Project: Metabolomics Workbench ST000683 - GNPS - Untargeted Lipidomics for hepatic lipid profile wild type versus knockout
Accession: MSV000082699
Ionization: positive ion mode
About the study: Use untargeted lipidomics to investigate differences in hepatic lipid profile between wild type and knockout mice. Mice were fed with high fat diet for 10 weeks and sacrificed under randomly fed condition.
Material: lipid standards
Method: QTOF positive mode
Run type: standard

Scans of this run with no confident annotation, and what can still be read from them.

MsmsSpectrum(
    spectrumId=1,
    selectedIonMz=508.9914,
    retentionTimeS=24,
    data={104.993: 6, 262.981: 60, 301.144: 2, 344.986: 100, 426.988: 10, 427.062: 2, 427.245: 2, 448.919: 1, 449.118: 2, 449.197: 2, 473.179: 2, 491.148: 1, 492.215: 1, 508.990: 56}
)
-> Likely inorganic or metal-containing ion.

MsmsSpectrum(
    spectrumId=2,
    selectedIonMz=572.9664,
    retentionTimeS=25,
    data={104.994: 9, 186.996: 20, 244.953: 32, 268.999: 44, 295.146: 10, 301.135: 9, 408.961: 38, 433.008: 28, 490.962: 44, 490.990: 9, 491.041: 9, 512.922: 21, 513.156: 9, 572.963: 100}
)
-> Probably not a sample metabolite as such: salt cluster ion, C12H18O12ClNa8+.

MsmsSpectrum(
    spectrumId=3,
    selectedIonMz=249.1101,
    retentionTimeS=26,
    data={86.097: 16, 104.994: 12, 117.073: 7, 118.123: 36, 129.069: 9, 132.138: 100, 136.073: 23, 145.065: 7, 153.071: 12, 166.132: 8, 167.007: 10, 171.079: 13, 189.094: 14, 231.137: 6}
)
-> By mass alone: 132.138 C7H18NO+, 118.123 C6H16NO+, 86.097 C5H12N+.
